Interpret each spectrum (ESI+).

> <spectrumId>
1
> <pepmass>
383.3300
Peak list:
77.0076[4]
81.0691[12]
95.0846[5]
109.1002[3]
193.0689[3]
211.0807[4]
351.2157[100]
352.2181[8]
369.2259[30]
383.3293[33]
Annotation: Composition C27H43O+; not identified further. A better scan would help confirm this. Much of the strong signal is not assigned to this ion. tR 17.3 min.

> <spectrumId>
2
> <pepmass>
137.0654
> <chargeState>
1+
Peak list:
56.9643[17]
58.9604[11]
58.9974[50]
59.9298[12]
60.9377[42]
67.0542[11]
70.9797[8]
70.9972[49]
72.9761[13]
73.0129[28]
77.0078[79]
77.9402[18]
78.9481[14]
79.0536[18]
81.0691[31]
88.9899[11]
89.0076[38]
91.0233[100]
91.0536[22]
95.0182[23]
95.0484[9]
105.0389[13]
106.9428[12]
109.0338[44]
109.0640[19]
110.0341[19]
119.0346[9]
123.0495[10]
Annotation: Mass differences fit C2H4 to 109.0338, CH4O to 105.0389, C3H6 to 95.0182, C2H6O to 91.0233. No confident formula. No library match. tR 17.3 min.

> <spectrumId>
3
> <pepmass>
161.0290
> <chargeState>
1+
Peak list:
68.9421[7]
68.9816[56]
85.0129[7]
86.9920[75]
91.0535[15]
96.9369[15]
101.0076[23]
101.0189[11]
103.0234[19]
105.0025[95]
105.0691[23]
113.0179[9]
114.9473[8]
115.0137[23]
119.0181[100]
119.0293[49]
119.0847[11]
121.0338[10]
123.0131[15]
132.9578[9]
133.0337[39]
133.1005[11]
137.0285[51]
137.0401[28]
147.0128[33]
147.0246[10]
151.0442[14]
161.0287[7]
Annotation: Mass differences fit CO to 133.0337, C2H2O to 119.0181, C2H4O2 to 101.0076. No confident formula. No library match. tR 17.3 min.

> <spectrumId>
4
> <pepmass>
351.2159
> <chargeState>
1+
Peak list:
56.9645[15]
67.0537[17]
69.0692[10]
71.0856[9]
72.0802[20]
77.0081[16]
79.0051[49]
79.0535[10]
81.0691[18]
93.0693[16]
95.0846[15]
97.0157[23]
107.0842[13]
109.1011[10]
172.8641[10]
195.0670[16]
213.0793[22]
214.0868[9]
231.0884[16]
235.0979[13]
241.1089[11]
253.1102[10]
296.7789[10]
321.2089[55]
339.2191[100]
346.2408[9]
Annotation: Low-mass fragments fit 95.0846 C7H11+, 93.0693 C7H9+, 81.0691 C6H9+, 79.0535 C6H7+, 72.0802 C4H10N+, 71.0856 C5H11+, 69.0692 C5H9+, 67.0537 C5H7+. No confident formula. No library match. tR 17.3 min.

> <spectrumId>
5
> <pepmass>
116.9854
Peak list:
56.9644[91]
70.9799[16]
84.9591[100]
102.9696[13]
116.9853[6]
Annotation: Likely inorganic or metal-containing ion. tR 17.3 min.

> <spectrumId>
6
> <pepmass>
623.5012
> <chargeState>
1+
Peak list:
55.0538[24] "C4H7+"
57.0694[100] "C4H9+"
67.0536[71] "C5H7+"
69.0692[25] "C5H9+"
71.0849[74] "C5H11+"
79.0535[55] "C6H7+"
81.0691[72] "C6H9+"
83.0847[31] "C6H11+"
85.1004[45] "C6H13+"
91.0534[78] "C7H7+"
93.0690[55] "C7H9+"
95.0483[13] "C6H7O+"
95.0847[80] "C7H11+"
97.1003[17] "C7H13+"
105.0690[41] "C8H9+"
107.0846[22] "C8H11+"
109.1003[38] "C8H13+"
117.0689[36] "C9H9+"
119.0846[34] "C9H11+"
123.1159[16] "C9H15+"
129.0689[17] "C10H9+"
131.0845[45] "C10H11+"
133.1002[18] "C10H13+"
143.0845[14] "C11H11+"
145.1002[22] "C11H13+"
159.1158[13] "C12H15+"
239.2357[14] "C16H31O+"
623.5014[48] "C41H67O4+ (precursor)"
Annotation: Tentative composition C41H67O4+. tR 17.4 min.

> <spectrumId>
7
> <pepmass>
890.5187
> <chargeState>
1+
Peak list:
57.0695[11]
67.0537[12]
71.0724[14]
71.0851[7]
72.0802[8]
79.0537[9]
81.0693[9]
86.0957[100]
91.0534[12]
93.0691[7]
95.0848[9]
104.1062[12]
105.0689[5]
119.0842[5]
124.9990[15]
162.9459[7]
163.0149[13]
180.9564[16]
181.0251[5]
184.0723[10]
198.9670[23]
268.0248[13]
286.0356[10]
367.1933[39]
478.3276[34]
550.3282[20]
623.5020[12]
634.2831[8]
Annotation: Low-mass fragments fit 105.0689 C8H9+, 104.1062 C5H14NO+, 95.0848 C7H11+, 93.0691 C7H9+, 91.0534 C7H7+, 86.0957 C5H12N+, 81.0693 C6H9+, 79.0537 C6H7+, 72.0802 C4H10N+, 71.0851 C5H11+, 67.0537 C5H7+, 57.0695 C4H9+. No confident formula. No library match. tR 17.4 min.

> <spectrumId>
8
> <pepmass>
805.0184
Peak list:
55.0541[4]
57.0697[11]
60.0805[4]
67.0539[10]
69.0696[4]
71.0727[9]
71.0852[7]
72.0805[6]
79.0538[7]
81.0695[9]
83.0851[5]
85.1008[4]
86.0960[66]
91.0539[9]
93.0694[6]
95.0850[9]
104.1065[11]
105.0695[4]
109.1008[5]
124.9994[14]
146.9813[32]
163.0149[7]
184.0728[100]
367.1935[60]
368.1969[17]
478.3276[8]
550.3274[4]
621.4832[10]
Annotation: Low-mass fragments fit 104.1065 C5H14NO+, 95.0850 C7H11+, 93.0694 C7H9+, 91.0539 C7H7+, 86.0960 C5H12N+, 81.0695 C6H9+, 79.0538 C6H7+, 72.0805 C4H10N+, 71.0852 C5H11+, 67.0539 C5H7+, 57.0697 C4H9+. No confident formula. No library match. tR 17.4 min.

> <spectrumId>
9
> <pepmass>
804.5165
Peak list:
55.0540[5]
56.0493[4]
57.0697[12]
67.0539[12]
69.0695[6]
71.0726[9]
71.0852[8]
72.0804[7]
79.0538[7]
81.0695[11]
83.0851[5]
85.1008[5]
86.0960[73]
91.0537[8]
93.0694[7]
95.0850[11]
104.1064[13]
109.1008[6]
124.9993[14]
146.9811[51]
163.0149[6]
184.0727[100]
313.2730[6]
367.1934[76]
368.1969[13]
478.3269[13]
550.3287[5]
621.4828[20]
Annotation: Low-mass fragments fit 109.1008 C8H13+, 104.1064 C5H14NO+, 95.0850 C7H11+, 93.0694 C7H9+, 91.0537 C7H7+, 86.0960 C5H12N+, 83.0851 C6H11+, 81.0695 C6H9+, 79.0538 C6H7+, 72.0804 C4H10N+, 71.0852 C5H11+, 69.0695 C5H9+, 67.0539 C5H7+, 57.0697 C4H9+, 55.0540 C4H7+. No confident formula. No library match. tR 17.4 min.

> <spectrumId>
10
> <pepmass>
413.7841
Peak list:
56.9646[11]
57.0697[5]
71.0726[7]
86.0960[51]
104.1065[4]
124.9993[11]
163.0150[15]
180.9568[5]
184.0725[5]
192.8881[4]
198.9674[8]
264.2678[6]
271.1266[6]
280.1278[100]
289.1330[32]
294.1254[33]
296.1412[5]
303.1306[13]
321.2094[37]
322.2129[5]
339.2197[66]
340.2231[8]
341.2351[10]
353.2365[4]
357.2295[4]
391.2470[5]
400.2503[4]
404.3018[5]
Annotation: Low-mass fragments fit 86.0960 C5H12N+, 57.0697 C4H9+. No confident formula. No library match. tR 17.4 min.

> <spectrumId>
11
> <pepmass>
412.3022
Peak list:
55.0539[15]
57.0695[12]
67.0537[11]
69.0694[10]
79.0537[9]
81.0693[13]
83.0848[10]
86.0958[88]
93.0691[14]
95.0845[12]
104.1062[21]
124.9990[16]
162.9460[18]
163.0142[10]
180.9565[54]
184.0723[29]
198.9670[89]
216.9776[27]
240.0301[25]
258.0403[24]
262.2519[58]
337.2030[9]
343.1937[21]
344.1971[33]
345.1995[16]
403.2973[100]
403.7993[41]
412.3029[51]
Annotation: Low-mass fragments fit 104.1062 C5H14NO+, 95.0845 C7H11+, 93.0691 C7H9+, 86.0958 C5H12N+, 83.0848 C6H11+, 81.0693 C6H9+, 79.0537 C6H7+, 69.0694 C5H9+, 67.0537 C5H7+, 57.0695 C4H9+, 55.0539 C4H7+. Often a marker: 104.1062 (choline); isomers are possible. No confident formula. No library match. tR 17.4 min.

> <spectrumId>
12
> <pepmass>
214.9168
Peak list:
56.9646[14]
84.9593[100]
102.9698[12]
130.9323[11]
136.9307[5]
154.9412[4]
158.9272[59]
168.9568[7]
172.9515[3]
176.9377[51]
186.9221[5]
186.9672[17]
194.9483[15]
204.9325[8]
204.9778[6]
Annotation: Likely inorganic or metal-containing ion. tR 17.4 min.

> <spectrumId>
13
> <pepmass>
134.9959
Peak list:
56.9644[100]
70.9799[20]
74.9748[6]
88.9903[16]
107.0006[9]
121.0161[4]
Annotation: Reads as calcium adduct ion (CaC2H7O4+). tR 17.4 min.

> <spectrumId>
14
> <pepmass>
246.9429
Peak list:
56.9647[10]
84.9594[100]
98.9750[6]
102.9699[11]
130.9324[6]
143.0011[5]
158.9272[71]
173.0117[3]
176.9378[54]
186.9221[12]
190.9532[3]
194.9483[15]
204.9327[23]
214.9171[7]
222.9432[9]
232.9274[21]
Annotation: Likely inorganic or metal-containing ion. tR 17.4 min.

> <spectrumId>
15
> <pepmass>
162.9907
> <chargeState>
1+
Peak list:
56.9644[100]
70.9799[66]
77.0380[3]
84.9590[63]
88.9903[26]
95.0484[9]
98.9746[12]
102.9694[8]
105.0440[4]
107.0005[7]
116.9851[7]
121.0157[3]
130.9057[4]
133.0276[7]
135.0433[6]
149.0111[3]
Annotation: Reads as calcium adduct ion (CaC3H7O5+). tR 17.4 min.

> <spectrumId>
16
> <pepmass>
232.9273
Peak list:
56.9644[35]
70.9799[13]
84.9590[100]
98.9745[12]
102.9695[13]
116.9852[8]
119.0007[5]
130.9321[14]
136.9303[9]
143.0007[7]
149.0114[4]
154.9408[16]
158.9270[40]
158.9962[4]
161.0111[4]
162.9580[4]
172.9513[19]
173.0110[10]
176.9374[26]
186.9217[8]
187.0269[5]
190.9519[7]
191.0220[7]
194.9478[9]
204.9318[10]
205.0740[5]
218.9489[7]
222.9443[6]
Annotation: Likely inorganic or metal-containing ion. tR 17.4 min.

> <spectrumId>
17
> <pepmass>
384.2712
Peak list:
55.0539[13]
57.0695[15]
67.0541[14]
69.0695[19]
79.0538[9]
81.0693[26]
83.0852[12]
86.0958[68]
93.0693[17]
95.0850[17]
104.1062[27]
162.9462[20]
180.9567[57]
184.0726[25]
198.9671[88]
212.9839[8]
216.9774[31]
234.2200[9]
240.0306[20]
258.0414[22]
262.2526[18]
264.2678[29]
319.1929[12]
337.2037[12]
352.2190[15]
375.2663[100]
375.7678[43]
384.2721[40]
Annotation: Low-mass fragments fit 104.1062 C5H14NO+, 95.0850 C7H11+, 93.0693 C7H9+, 86.0958 C5H12N+, 83.0852 C6H11+, 81.0693 C6H9+, 79.0538 C6H7+, 69.0695 C5H9+, 67.0541 C5H7+, 57.0695 C4H9+, 55.0539 C4H7+. Often a marker: 104.1062 (choline); isomers are possible. No confident formula. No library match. tR 17.4 min.

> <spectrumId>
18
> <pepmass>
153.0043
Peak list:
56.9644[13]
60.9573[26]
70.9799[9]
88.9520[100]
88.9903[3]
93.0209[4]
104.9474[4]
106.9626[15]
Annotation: Likely inorganic or metal-containing ion. tR 17.4 min.

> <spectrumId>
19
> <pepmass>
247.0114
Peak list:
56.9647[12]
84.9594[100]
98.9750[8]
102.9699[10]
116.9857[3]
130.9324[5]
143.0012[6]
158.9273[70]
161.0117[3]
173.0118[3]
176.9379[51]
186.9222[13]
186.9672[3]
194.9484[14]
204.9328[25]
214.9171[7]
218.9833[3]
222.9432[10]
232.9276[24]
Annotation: Likely inorganic or metal-containing ion. tR 17.4 min.

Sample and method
Source: Homo sapiens
Acquired on: Orbitrap Fusion Lumos
Study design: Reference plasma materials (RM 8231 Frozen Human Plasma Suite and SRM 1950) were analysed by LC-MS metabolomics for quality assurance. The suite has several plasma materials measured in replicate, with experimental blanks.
Extract: cold ethanol protein precipitation
Method: C18 HSS T3, positive mode
Material: plasma (NIST SRM 1950)
Study: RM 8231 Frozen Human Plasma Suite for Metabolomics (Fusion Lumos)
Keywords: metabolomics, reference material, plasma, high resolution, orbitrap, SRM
